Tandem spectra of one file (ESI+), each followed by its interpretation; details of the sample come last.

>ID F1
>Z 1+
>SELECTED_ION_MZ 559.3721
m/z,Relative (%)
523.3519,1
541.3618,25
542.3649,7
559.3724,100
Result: Precursor loses H2O to 541.3618. Tentative composition C32H51N2O6+. Elutes at 6.8 min.
Chance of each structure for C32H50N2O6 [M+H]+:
CC1CC(C)CC(C)C(O)C(C#N)=CC=CCC(C2CCCC2C(=O)N2CCOCC2)OC(=O)CC(O)C(C)C1 12%
CC1(C)CC(C(CC(=O)O)NC(=O)CON=C2C=C3CCC4C(CCC5(C)C4CCC5(C)O)C3(C)CC2)CCO1 4%
none of these 84%

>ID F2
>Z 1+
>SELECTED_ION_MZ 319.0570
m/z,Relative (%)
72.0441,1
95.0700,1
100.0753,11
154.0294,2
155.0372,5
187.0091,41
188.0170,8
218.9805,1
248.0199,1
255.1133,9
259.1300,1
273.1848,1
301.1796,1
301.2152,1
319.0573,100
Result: Fragments: 255.1133 C10H20N2NaO2S+, 100.0753 C5H10NO+. Ion C10H20N2NaO2S3+, likely [M+Na]+ of C10H20N2O2S3; structure open. Elutes at 8.2 min.
Chance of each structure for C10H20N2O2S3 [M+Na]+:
CCN(CC)C(=O)SSSC(=O)N(CC)CC (in silico) 20%
none of these 80%

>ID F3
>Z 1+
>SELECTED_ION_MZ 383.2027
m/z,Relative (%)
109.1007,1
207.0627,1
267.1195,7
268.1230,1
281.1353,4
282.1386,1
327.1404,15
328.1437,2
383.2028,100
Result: Precursor loses C4H8 to 327.1404. Peaks explained: 327.1404 C14H24NaO7+, 281.1353 C13H22NaO5+, 267.1195 C12H20NaO5+. [M+Na]+ of C18H32O7, probably Tributyl citrate, CCCCOC(=O)CC(O)(CC(=O)OCCCC)C(=O)OCCCC. Likely class: Carboxylic acids and derivatives. Elutes at 9.7 min.
Chance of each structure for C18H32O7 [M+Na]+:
Tributyl citrate, CCCCOC(=O)CC(O)(CC(=O)OCCCC)C(=O)OCCCC 86%
tris(2-methylpropyl) 2-hydroxypropane-1,2,3-tricarboxylate, CC(C)COC(=O)CC(O)(CC(=O)OCC(C)C)C(=O)OCC(C)C 6%
none of these 8%

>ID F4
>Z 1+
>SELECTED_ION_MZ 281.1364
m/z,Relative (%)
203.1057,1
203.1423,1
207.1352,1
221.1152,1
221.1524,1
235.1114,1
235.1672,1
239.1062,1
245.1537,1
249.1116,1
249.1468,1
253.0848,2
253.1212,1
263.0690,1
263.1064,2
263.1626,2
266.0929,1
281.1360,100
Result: Precursor loses C2H4O2 to 221.1152, C2H2O3 to 207.1352. Tentative composition C15H21O5+. May be an in-source fragment. Elutes at 6.8 min.

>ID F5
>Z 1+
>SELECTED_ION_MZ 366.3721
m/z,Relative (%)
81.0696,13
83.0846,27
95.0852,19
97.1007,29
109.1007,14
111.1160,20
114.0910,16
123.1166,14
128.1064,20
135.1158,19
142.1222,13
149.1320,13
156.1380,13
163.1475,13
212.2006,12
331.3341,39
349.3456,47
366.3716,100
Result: Precursor loses NH3 to 349.3456, H2O + NH3 to 331.3341. Fragment formulas: 349.3456 C24H45O+, 331.3341 C24H43+. A weak lead: FA 24:1 amide, C24H47NO, [M+H]+. Elutes at 12.2 min.

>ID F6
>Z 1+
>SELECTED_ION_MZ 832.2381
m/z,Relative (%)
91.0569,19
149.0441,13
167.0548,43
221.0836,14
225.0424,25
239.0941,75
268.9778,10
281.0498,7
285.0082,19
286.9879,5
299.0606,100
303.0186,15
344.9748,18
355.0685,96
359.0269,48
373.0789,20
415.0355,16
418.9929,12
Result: Reads as siloxane background ion. Elutes at 13.5 min.

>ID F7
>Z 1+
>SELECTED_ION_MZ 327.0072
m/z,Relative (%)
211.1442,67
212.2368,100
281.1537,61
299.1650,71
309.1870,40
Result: Composition C9H19Cl3O4P+; not identified further. A better scan would help confirm this. Elutes at 8.2 min.

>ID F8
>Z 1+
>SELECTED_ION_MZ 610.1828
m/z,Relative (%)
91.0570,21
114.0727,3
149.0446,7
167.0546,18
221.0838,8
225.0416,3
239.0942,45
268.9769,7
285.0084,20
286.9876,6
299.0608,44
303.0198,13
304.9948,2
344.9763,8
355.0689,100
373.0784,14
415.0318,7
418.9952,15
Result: Reads as siloxane background ion. Elutes at 13.7 min.

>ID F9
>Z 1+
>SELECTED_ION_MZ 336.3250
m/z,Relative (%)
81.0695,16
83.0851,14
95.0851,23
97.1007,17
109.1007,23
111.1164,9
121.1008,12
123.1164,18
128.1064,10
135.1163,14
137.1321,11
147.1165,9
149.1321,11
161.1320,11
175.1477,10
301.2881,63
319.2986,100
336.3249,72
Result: Precursor loses NH3 to 319.2986, H2O + NH3 to 301.2881. Main product ions: 319.2986 C22H39O+, 301.2881 C22H37+. Composition C22H42NO+; not identified further. Elutes at 11.4 min.

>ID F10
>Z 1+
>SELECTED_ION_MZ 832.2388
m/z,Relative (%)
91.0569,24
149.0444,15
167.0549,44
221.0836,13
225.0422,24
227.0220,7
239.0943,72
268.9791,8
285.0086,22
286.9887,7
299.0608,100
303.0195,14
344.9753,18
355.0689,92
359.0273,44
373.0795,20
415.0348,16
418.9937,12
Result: Reads as siloxane background ion. Elutes at 13.7 min.

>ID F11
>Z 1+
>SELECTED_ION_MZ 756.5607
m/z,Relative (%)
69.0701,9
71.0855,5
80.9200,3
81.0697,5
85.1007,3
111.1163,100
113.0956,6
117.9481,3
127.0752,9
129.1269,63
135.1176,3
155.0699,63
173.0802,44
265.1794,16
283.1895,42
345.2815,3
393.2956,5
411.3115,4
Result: Tentative composition C42H78NO10+. Elutes at 11.2 min.

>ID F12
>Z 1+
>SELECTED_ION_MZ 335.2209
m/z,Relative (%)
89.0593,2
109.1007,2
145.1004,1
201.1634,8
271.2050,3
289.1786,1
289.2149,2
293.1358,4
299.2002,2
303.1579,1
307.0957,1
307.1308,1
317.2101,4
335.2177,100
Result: Precursor loses H2O to 317.2101, 2 H2O to 299.2002, CH2O2 to 289.2149, CH2O2 + H2O to 271.2050. Fragments with one fitting formula: 145.1004 C11H13+, 109.1007 C8H13+, 89.0593 C4H9O2+. Formula: undetermined. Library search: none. Elutes at 8.3 min.

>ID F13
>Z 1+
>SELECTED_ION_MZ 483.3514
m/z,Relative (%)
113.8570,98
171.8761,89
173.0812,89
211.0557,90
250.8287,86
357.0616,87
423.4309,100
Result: Composition C24H51O9+; not identified further. A better scan would help confirm this. Elutes at 7.1 min.

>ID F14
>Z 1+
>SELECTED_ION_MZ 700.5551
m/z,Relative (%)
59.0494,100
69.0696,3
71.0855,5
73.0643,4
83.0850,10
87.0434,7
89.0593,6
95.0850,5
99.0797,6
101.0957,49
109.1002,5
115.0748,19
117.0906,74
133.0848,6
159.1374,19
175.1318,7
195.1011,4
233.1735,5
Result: Ion C36H78NO11+, likely [M+NH4]+ of C36H74O11; structure open. Likely class: Organooxygen compounds. A better scan would help confirm this. Elutes at 11.0 min.
Chance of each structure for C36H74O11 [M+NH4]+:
CCCCCCCCCCCCCCCCOCCOCCOCCOCCOCCOCCOCCOCCOCCOCCO 41%
none of these 59%

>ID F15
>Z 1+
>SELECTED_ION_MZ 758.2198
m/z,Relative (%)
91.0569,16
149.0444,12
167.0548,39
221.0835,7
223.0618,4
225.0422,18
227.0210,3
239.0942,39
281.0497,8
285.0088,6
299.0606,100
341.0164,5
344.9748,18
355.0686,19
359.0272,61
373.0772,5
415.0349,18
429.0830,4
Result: Reads as siloxane background ion. Elutes at 11.8 min.

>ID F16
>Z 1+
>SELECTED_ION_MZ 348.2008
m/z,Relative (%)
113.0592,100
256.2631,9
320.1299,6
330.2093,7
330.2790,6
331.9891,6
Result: Tentative composition C16H30NO7+. A better scan would help confirm this. Elutes at 7.6 min.

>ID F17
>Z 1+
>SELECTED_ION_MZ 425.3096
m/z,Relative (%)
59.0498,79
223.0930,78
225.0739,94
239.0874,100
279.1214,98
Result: Tentative composition C21H45O8+. Elutes at 6.5 min.

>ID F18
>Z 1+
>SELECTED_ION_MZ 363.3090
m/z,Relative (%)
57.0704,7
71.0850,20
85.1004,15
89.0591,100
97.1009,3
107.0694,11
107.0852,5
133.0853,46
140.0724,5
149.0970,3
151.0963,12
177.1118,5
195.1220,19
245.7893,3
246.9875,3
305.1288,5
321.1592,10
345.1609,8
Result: Fragments: 195.1220 C8H19O5+, 151.0963 C6H15O4+, 85.1004 C6H13+, 71.0850 C5H11+. [M+H]+ of C20H42O5; a weak lead is 3,6,9,12-Tetraoxatetracosan-1-ol, CCCCCCCCCCCCOCCOCCOCCOCCO or something close to it. Likely class: Organooxygen compounds. Elutes at 10.1 min.
Chance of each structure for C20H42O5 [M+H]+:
3,6,9,12-Tetraoxatetracosan-1-ol, CCCCCCCCCCCCOCCOCCOCCOCCO 55%
none of these 45%

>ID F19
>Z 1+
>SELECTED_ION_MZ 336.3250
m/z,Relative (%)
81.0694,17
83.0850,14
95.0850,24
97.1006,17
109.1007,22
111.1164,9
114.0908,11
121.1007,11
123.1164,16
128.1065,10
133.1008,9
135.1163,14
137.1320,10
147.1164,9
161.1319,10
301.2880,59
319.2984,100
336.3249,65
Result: Precursor loses NH3 to 319.2984, H2O + NH3 to 301.2880. Peaks explained: 319.2984 C22H39O+, 301.2880 C22H37+, 109.1007 C8H13+, 97.1006 C7H13+, 95.0850 C7H11+, 81.0694 C6H9+. Composition C22H42NO+; not identified further. Elutes at 11.4 min.

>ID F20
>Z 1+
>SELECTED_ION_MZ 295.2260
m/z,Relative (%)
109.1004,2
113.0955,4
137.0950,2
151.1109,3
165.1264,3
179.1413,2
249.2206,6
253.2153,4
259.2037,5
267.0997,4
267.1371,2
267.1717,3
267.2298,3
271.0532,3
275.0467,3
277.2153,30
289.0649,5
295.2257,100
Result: Precursor loses H2O to 277.2153, 2 H2O to 259.2037, C2H2O to 253.2153, CH2O2 to 249.2206. Main product ions: 277.2153 C18H29O2+, 253.2153 C16H29O2+, 249.2206 C17H29O+, 113.0955 C7H13O+. Composition C18H31O3+; not identified further. Elutes at 9.0 min.

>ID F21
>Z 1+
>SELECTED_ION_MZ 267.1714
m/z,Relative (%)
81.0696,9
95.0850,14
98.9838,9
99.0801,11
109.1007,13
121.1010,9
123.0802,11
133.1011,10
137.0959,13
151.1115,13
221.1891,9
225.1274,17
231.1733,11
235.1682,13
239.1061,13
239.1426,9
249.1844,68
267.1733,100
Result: Composition C12H28O4P+; not identified further. A better scan would help confirm this. Elutes at 9.2 min.

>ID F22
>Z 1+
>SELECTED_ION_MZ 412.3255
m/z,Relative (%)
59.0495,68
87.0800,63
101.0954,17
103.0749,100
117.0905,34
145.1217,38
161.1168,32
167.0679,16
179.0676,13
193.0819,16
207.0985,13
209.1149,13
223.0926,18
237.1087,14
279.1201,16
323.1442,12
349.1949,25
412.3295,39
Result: Ion C20H46NO7+, likely [M+NH4]+ of C20H42O7; structure open. Likely class: Organooxygen compounds. A better scan would help confirm this. Elutes at 7.9 min.
Chance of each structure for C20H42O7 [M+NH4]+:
CCOCC(C)OCC(C)OCC(C)OCC(C)OCC(C)OCC(C)O 34%
CCOC(C)COC(C)COC(C)COC(C)COC(C)COC(C)CO 20%
none of these 46%

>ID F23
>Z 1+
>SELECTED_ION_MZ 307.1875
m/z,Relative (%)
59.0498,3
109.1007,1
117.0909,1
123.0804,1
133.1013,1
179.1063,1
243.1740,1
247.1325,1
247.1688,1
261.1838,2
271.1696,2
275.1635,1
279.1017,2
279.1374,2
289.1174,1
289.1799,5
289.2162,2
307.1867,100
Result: Tentative composition C16H28NaO4+. This spectrum alone may not be enough to confirm it. Elutes at 8.1 min.

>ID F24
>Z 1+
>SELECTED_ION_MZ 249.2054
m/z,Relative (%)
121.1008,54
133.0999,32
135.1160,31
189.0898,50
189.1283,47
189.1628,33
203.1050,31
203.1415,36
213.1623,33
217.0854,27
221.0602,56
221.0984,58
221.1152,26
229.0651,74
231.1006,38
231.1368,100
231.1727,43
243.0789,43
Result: Tentative composition C13H29O4+. This spectrum alone may not be enough to confirm it. Elutes at 7.3 min.

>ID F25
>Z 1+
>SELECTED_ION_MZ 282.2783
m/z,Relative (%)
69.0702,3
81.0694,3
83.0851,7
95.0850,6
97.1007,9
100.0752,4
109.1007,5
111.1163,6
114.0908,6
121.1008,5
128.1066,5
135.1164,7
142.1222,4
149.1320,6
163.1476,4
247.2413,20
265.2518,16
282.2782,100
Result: Precursor loses NH3 to 265.2518, H2O + NH3 to 247.2413. Fragment formulas: 265.2518 C18H33O+, 247.2413 C18H31+, 149.1320 C11H17+, 135.1164 C10H15+, 97.1007 C7H13+, 83.0851 C6H11+. A weak lead: FA 18:1 amide, C18H35NO, [M+H]+. Elutes at 10.6 min.

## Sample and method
Source given for the study: environmental samples
Acquired on: LTQ Orbitrap Elite
Latitude and longitude as deposited: 32.58 N, 117.13 W
Material: aerosol
Method: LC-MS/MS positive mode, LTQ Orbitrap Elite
Setting: coastal air
Site: Imperial Beach
Data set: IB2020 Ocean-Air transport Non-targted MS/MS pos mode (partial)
